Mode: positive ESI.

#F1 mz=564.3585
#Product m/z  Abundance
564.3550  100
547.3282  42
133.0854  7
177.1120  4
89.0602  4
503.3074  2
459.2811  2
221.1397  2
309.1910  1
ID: Likely dodecaethylene glycol, OCCOCCOCCOCCOCCOCCOCCOCCOCCOCCOCCOCCO (C24H50O13, [M+NH4]+). Likely class: Organooxygen compounds. (p = 0.80). RT 0.4 min.
Chance of each structure for C24H50O13 [M+NH4]+: dodecaethylene glycol, OCCOCCOCCOCCOCCOCCOCCOCCOCCOCCOCCOCCO (80%); none of these (20%)
Peak assignments: 564.3550 C24H54NO13+ precursor; 547.3282 C24H51O13+ loss of NH3; 503.3074 C22H47O12+ loss of C2H7NO; 177.1120 C8H17O4+; 133.0854 C6H13O3+; 89.0602 C4H9O2+

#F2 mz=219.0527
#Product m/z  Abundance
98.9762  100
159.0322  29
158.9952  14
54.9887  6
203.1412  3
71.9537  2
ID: Likely metal adduct ion. (p = 0.60). RT 0.3 min.

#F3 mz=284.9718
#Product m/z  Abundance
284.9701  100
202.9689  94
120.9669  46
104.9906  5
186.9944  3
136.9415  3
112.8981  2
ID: Likely inorganic or metal-containing ion. (p = 0.80). RT 0.4 min.

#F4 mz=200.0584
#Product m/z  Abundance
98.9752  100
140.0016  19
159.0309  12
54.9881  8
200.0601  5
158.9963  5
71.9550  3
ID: Probably not a sample metabolite as such: calcium adduct ion, CaC7H14NO3+. (p = 0.58). RT 0.1 min.

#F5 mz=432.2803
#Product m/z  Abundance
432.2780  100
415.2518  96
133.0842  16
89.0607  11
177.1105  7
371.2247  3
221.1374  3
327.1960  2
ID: Formula: undetermined. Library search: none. RT 0.4 min.

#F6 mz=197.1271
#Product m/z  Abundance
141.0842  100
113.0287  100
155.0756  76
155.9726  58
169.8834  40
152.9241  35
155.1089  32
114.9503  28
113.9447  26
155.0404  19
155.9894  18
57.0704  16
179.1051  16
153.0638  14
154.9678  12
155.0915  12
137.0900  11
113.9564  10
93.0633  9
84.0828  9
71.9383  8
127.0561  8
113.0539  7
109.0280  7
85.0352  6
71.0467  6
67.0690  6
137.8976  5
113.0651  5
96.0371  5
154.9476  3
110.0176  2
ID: By mass alone: 155.0915 C6H11N4O+, 57.0704 C4H9+. Formula: undetermined. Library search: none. RT 0.2 min.

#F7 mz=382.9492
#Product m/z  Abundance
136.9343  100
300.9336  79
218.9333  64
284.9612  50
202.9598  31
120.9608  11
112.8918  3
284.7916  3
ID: Likely inorganic or metal-containing ion. (p = 0.80). RT 0.4 min.

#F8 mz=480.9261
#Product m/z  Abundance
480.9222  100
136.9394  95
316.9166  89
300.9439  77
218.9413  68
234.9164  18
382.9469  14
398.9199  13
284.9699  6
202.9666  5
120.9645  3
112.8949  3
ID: Likely inorganic or metal-containing ion. (p = 0.80). RT 0.4 min.

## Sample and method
Source: Homo sapiens
Study design: Obese subfertile women underwent a very low energy diet with liquid meal replacement or standard dietary counseling and education. Plasma was profiled before and after the intervention to assess metabolic effects of weight reduction.
Material: plasma
Study: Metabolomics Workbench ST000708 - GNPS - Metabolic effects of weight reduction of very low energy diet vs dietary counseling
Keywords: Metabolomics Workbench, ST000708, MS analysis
